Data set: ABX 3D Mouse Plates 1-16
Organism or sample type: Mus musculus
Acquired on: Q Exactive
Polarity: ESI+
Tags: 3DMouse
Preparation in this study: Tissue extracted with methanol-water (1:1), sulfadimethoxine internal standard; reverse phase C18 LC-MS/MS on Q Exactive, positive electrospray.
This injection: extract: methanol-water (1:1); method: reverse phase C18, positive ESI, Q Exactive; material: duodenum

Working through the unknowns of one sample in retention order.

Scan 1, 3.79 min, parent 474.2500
++++ (60-100%): 132.0115 [C4H6NO2S+],148.0428 [C5H10NO2S+]
+++ (25-60%): 86.0966 [C5H12N+]
++ (5-25%): 70.0655 [C4H8N+],71.0859 [C5H11+],72.0811 [C4H10N+],76.0219 [C2H6NS+],85.0286 [C4H5O2+],86.0060 [C3H4NS+],93.0699 [C7H9+],99.0805 [C6H11O+],102.0373 [C4H8NS+],131.0161 [C5H7O2S+],133.1016 [C10H13+],157.1011 [C12H13+],175.1121 [C12H15O+],176.0379 [C6H10NO3S+],273.1858 [C18H25O2+],275.2020 [C18H27O2+ (C5H13NO5S lost)],289.2169 [C19H29O2+ (C4H11NO5S lost)],291.1955 [C18H27O3+ (C5H13NO4S lost)],299.1390,438.2328 [C23H36NO5S+ (2 H2O lost)],456.2408 [C23H38NO6S+ (H2O lost)]
+ (0-5%): 81.0699 [C6H9+],84.0809 [C5H10N+],85.0109,91.0543 [C7H7+],105.0700,119.0855 [C9H11+],129.0697,131.0859 [C10H11+],177.0910 [C11H13O2+],207.1371,263.2007 [C17H27O2+],420.2219 [C23H34NO4S+ (3 H2O lost)]
Assignment: C23H40NO7S+; most likely C23H39NO7S as [M+H]+. No structure assigned. Likely class: Carboxylic acids and derivatives. Confidence 0.85.

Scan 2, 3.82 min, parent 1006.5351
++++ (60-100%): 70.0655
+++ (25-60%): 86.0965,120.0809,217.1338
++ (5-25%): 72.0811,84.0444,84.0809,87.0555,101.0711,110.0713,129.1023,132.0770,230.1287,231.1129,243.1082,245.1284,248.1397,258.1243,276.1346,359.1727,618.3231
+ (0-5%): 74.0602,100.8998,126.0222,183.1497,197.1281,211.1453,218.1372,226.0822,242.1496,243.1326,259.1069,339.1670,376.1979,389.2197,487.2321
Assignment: Small ions: 120.0809 C8H10N+, 110.0713 C5H8N3+, 101.0711 C4H9N2O+, 87.0555 C3H7N2O+, 86.0965 C5H12N+, 84.0809 C5H10N+, 84.0444 C4H6NO+, 72.0811 C4H10N+, 70.0655 C4H8N+. Often a marker: 120.0809 (phenylalanine immonium), 86.0965 (leucine or isoleucine immonium), 70.0655 (proline immonium); isomers are possible.

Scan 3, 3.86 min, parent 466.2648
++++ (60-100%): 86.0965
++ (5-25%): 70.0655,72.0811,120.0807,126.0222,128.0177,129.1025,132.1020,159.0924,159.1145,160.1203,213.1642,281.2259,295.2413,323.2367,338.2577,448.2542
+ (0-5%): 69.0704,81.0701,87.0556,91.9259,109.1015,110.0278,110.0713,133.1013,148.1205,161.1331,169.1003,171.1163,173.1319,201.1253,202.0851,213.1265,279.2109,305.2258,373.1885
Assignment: Precursor loses H2O to 448.2542. Small ions: 159.0924 C10H11N2+, 132.1020 C6H14NO2+, 120.0807 C8H10N+, 86.0965 C5H12N+, 72.0811 C4H10N+, 70.0655 C4H8N+. Often a marker: 159.0924 (tryptophan immonium), 86.0965 (leucine or isoleucine immonium), 70.0655 (proline immonium); isomers are possible.

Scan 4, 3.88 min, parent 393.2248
++++ (60-100%): 393.2252 [precursor]
+++ (25-60%): 375.2146 [C20H32NaO5+ (H2O lost)]
+ (0-5%): 70.0653,86.0965,120.0806,146.0126,188.7791,193.2187,368.8785,376.2177
Assignment: Likely 6-keto-PGF1a, CCCCCC(O)C=CC1C(O)CC(O)C1CC(=O)CCCCC(=O)O (C20H34O6, [M+Na]+). Confidence 0.71.
Structure candidates for C20H34O6 [M+Na]+, most likely first: 6-keto-PGF1a, CCCCCC(O)C=CC1C(O)CC(O)C1CC(=O)CCCCC(=O)O: 0.71; grayanotoxin III, CC1(O)CC23CC(O)C4(O)C(CC(O)C4(C)C)C(C)(O)C2CCC1C3O: 0.05; CC1(O)CC23CC1CCC2C(C)(O)C1CC(O)C(C)(C)C1(O)C(O)C3O: 0.04; Kalmanol, CC1(O)CC2(O)CC(O)C3(O)C(CC(O)C3(C)C)C(C)(O)C3CCC1C32: 0.03; something else: 0.17

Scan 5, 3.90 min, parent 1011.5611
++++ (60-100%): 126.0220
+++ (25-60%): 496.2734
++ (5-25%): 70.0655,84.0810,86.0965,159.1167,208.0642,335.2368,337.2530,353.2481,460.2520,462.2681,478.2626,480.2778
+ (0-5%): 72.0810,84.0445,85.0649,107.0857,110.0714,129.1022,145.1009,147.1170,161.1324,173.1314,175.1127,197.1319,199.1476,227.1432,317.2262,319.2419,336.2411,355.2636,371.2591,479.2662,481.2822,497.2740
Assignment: Small ions: 159.1167 C12H15+, 86.0965 C5H12N+, 84.0810 C5H10N+, 70.0655 C4H8N+.

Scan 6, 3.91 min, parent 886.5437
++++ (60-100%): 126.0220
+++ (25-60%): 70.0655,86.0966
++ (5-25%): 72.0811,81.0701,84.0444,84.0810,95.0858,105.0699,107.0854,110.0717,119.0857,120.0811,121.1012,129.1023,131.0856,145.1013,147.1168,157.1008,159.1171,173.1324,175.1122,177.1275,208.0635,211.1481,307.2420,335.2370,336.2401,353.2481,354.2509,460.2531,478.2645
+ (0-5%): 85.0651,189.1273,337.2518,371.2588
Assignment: Small ions: 173.1324 C13H17+, 159.1171 C12H15+, 157.1008 C12H13+, 147.1168 C11H15+, 145.1013 C11H13+, 131.0856 C10H11+, 121.1012 C9H13+, 120.0811 C8H10N+, 119.0857 C9H11+, 107.0854 C8H11+, 105.0699 C8H9+, 95.0858 C7H11+, 86.0966 C5H12N+, 84.0810 C5H10N+, 84.0444 C4H6NO+, 81.0701 C6H9+, 72.0811 C4H10N+, 70.0655 C4H8N+. Often a marker: 86.0966 (leucine or isoleucine immonium), 70.0655 (proline immonium); isomers are possible.

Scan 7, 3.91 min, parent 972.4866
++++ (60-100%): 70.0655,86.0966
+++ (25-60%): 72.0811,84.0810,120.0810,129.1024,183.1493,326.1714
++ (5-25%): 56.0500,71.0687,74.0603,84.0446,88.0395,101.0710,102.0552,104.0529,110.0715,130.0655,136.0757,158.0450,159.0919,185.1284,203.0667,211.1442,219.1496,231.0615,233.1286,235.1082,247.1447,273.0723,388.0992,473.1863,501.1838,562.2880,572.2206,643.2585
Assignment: Tentative composition C50H67N8O12+. The selected precursor is its M+1 isotope peak. Confidence 0.59.

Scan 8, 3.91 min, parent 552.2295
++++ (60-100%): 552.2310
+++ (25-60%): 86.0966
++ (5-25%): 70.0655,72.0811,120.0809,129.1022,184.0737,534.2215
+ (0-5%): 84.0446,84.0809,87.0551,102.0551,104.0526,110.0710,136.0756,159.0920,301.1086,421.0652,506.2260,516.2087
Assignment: Small ions: 120.0809 C8H10N+, 110.0710 C5H8N3+, 102.0551 C4H8NO2+, 86.0966 C5H12N+, 84.0809 C5H10N+, 84.0446 C4H6NO+, 72.0811 C4H10N+, 70.0655 C4H8N+. Often a marker: 120.0809 (phenylalanine immonium), 84.0809 (lysine or pipecolate immonium), 70.0655 (proline immonium); isomers are possible. Formula candidates: C24H34N5O10+ (94% of fragment height); C20H40N3NaO11P+ (94% of fragment height).
